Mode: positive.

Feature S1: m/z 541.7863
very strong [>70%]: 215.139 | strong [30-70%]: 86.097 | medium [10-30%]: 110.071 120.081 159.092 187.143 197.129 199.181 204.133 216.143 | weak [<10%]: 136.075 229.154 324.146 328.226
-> By mass alone: 159.092 C10H11N2+, 110.071 C5H8N3+, 86.097 C5H12N+. Commonly read as 110.071 (histidine immonium), 86.097 (leucine or isoleucine immonium), though other structures fit. Observed at 219 s.

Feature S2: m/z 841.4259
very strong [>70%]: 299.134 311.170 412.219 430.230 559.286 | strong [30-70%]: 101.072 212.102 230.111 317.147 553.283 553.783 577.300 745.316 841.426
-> Unknown. Observed at 220 s.

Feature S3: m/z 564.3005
very strong [>70%]: 120.080 217.133 [C13H17N2O+] 332.160 [C17H22N3O4+] 562.323 | strong [30-70%]: 86.098 167.081 [C8H11N2O2+] 173.128 [C8H17N2O2+] 185.092 [C8H13N2O3+] 245.129 [C14H17N2O2+] 280.164 [C14H22N3O3+] 298.175 [C14H24N3O4+] 314.149 [C17H20N3O3+] 415.256 [C19H35N4O6+] 417.249
-> Ion C27H42N5O8+, likely [M+H]+ of C27H41N5O8; structure open. This scan alone may not settle the call. Estimated probability 0.85. Observed at 220 s.
Candidates for C27H41N5O8 [M+H]+, with the chance of each: CC(C)CC(NC(=O)C(CCC(=O)O)NC(=O)C(N)Cc1ccccc1)C(=O)NCC(=O)NC(C(=O)O)C(C)C (in silico): 0.10; other: 0.90

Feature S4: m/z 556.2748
very strong [>70%]: 120.080 | strong [30-70%]: 86.097 [C5H12N+] 136.076 [C8H10NO+] 171.113 [C8H15N2O2+] | medium [10-30%]: 132.102 [C6H14NO2+] 141.066 [C6H9N2O2+] 143.118 [C7H15N2O+] 186.088 201.124 [C9H17N2O3+] 205.096 215.141 [C13H17N3+•] 228.134 [C10H18N3O3+] 252.097 [C11H14N3O4+] 300.154
-> Best ion formula, uncertain: C23H38N7O9+. The call may need more than this one scan. Estimated probability 0.54. Observed at 221 s.

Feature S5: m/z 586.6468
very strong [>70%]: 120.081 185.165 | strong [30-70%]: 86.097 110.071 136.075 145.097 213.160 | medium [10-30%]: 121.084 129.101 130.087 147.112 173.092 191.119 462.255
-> By mass alone: 147.112 C6H15N2O2+, 145.097 C6H13N2O2+, 110.071 C5H8N3+. Commonly read as 110.071 (histidine immonium), though other structures fit. Observed at 221 s.

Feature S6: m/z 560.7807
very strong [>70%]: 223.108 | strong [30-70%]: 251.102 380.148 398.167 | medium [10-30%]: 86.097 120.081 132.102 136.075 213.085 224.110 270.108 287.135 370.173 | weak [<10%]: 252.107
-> By mass alone: 132.102 C6H14NO2+, 86.097 C5H12N+. Commonly read as 86.097 (leucine or isoleucine immonium), though other structures fit. Observed at 222 s.

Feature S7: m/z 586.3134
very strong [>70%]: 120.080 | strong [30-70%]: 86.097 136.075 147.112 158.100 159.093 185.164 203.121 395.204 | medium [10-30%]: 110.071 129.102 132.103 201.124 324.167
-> By mass alone: 110.071 C5H8N3+. Commonly read as 110.071 (histidine immonium), though other structures fit. Observed at 223 s.

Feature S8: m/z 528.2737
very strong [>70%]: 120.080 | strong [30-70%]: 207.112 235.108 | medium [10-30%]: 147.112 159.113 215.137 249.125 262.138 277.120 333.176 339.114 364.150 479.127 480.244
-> By mass alone: 159.113 C7H15N2O2+. Observed at 225 s.

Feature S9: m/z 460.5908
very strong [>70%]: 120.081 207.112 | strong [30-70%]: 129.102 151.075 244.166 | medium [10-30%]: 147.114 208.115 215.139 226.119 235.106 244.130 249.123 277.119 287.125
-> Unassigned. Observed at 226 s.

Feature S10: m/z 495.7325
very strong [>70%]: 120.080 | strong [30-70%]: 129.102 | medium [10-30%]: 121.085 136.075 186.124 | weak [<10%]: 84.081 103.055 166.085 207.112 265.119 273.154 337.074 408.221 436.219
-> By mass alone: 103.055 C8H7+, 84.081 C5H10N+. Observed at 226 s.

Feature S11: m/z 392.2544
very strong [>70%]: 120.081 | medium [10-30%]: 86.098 233.164 [C14H21N2O+] | weak [<10%]: 121.085 245.186 [C12H25N2O3+]
-> [M+H]+ of C21H33N3O4; a weak lead is Phe-Leu-Ile, CCC(C)C(NC(=O)C(CC(C)C)NC(=O)C(N)Cc1ccccc1)C(=O)O or something close to it. Likely class: Polypeptides. Estimated probability 0.53. Observed at 227 s.

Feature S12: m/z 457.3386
very strong [>70%]: 86.097 [C5H12N+] 185.166 199.181 [C11H23N2O+] | strong [30-70%]: 213.159 [C11H21N2O2+] 227.174 | medium [10-30%]: 87.099 120.081 136.073 207.115 211.144 [C11H19N2O2+] 231.170 [C11H23N2O3+] 245.185 [C12H25N2O3+] | weak [<10%]: 110.072 [C5H8N3+] 130.085
-> The ion is C23H45N4O5+. Estimated probability 1.00. Observed at 228 s.

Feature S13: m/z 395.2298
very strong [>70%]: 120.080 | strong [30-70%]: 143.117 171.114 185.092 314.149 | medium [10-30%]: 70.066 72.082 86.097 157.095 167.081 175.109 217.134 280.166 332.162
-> No confident match or formula. Observed at 229 s.

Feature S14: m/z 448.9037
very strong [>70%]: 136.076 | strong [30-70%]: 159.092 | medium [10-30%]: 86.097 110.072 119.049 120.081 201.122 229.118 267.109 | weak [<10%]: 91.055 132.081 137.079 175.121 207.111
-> By mass alone: 136.076 C8H10NO+, 132.081 C9H10N+. Commonly read as 136.076 (tyrosine immonium), though other structures fit. Observed at 230 s.

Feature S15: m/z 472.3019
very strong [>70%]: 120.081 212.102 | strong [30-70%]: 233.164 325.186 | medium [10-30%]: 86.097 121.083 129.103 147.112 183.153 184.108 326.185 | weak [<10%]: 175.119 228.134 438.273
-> By mass alone: 86.097 C5H12N+. Commonly read as 86.097 (leucine or isoleucine immonium), though other structures fit. Observed at 230 s.

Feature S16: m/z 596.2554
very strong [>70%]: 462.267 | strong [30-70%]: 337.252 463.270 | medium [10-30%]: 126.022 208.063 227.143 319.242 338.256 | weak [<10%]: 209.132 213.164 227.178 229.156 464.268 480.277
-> The ion is C26H46NO10S2+. Observed at 234 s.

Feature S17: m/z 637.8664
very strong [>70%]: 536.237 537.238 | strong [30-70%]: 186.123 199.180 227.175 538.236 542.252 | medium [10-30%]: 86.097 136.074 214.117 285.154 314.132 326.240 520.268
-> By mass alone: 86.097 C5H12N+. Commonly read as 86.097 (leucine or isoleucine immonium), though other structures fit. Observed at 236 s.

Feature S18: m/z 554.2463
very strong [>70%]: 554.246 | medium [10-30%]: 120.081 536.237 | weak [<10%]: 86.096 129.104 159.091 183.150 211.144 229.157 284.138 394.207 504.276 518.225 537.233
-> Formula candidates: C30H34F2N3O5+, score 0.17; C27H37N3NaO8+, score 0.11; C27H35F3N3O6+, score 0.11. Losses from the precursor: H2O to 536.237, 2 H2O to 518.225. By mass alone: 159.091 C10H11N2+, 86.096 C5H12N+. Commonly read as 159.091 (tryptophan immonium), 86.096 (leucine or isoleucine immonium), though other structures fit. Observed at 239 s.

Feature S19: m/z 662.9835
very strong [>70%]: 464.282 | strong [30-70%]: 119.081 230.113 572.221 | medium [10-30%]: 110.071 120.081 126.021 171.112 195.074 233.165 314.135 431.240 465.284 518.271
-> By mass alone: 119.081 C4H11N2O2+, 110.071 C5H8N3+. Commonly read as 110.071 (histidine immonium), though other structures fit. Observed at 241 s.

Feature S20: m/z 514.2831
very strong [>70%]: 335.237 [C24H31O+] 353.247 [C24H33O2+] | strong [30-70%]: 126.022 [C2H8NO3S+] 460.252 [C26H38NO4S+] 478.260 [C26H40NO5S+] | medium [10-30%]: 199.147 [C15H19+] 225.164 [C17H21+] 227.142 [C16H19O+] 243.138 [C16H19O2+] 307.242 [C23H31+] 317.226 [C24H29+] 336.242 354.248 496.273 [C26H42NO6S+]
-> Tentatively 7-oxo-taurodeoxycholate, CC(CCC(=O)NCCS(=O)(=O)O)C1CCC2C3C(=O)CC4CC(O)CCC4(C)C3CC(O)C12C (C26H43NO7S, [M+H]+). Likely class: Steroids and steroid derivatives. Estimated probability 0.69. Observed at 247 s.
Candidates for C26H43NO7S [M+H]+, with the chance of each: 7-oxo-taurodeoxycholate, CC(CCC(=O)NCCS(=O)(=O)O)C1CCC2C3C(=O)CC4CC(O)CCC4(C)C3CC(O)C12C: 0.69; other: 0.31

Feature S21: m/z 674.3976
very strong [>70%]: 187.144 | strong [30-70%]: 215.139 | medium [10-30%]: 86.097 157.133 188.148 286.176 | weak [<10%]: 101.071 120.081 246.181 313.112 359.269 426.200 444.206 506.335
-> By mass alone: 101.071 C4H9N2O+, 86.097 C5H12N+. Observed at 247 s.

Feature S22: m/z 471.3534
very strong [>70%]: 86.098 199.180 [C11H23N2O+] | strong [30-70%]: 227.176 [C12H23N2O2+] 245.184 | medium [10-30%]: 228.177 | weak [<10%]: 110.072 [C5H8N3+] 132.103 159.090 200.185 246.188 299.132
-> Ion C24H47N4O5+, likely [M+H]+ of C24H46N4O5; structure open. This scan alone may not settle the call. Estimated probability 0.91. Observed at 248 s.

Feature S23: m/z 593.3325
very strong [>70%]: 343.165 [C19H23N2O4+] 344.172 [C19H24N2O4+•] | strong [30-70%]: 593.332 [C33H45N4O6+ (precursor)] | medium [10-30%]: 345.175 468.249 [C26H34N3O5+] 469.256 [C26H35N3O5+•] | weak [<10%]: 120.081 467.240 470.258 591.317
-> Ion C33H45N4O6+, likely [M+H]+ of C33H44N4O6; structure open. Likely class: Tetrapyrroles and derivatives. Estimated probability 0.87. Observed at 249 s.
Candidates for C33H44N4O6 [M+H]+, with the chance of each: CCC1=C(C)C(=O)NC1CC1=NC(=Cc2[nH]c(CC3NC(=O)C(CC)C3C)c(C)c2CCC(=O)O)C(CCC(=O)O)=C1C (in silico): 0.12; CCC=C(C)C(Cc1[nH]c(C=C2N=C(CC3NC(=O)C(C)=C3CC)C(C)=C2CCC(=O)O)c(CCC(=O)O)c1C)NC=O: 0.04; other: 0.84

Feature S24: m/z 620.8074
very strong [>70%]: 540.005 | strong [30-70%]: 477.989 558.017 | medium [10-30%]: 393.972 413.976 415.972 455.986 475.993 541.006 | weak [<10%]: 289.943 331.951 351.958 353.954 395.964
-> Likely inorganic or metal-containing ion. Estimated probability 0.80. Observed at 259 s.

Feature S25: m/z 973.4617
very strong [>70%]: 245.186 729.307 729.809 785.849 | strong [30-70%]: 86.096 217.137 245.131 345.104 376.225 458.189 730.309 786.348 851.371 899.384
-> By mass alone: 86.096 C5H12N+. Commonly read as 86.096 (leucine or isoleucine immonium), though other structures fit. Observed at 260 s.

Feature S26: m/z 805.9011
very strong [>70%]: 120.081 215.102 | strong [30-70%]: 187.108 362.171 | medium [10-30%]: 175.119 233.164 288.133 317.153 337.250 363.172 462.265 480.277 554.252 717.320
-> Unknown. Observed at 262 s.

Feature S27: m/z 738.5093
very strong [>70%]: 399.259 [C19H35N4O5+] | strong [30-70%]: 268.165 [C13H22N3O3+] | medium [10-30%]: 155.081 [C7H11N2O2+] 199.178 227.173 400.262 512.345 | weak [<10%]: 120.081 240.169 245.186 [C12H25N2O3+] 269.168 340.259 [C18H34N3O3+] 353.252 [C17H37O7+] 738.509 [C37H68N7O8+ (precursor)]
-> Ion C37H68N7O8+, likely [M+H]+ of C37H67N7O8; structure open. Likely class: Carboxylic acids and derivatives. Estimated probability 0.86. Observed at 268 s.

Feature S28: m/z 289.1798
very strong [>70%]: 151.075 [C9H11O2+] 191.106 [C12H15O2+] | strong [30-70%]: 177.091 [C11H13O2+] | medium [10-30%]: 123.080 [C8H11O+] 135.078 159.078 162.067 [C10H10O2+•] 173.095 [C12H13O+] 175.073 176.082 [C11H12O2+•] 190.096 203.105 215.105 256.142
-> Ion C18H25O3+, likely [M+H]+ of C18H24O3; structure open. Estimated probability 0.87. Observed at 273 s.

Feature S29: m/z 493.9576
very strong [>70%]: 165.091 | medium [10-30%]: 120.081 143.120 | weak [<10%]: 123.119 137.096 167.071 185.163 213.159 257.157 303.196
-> By mass alone: 167.071 C9H11O3+, 137.096 C9H13O+. Observed at 280 s.

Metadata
Source: Mus musculus
Acquired on: impact
Method: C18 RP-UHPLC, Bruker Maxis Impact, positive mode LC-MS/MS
Tags: GNPS, Metabolomics, mus musculus
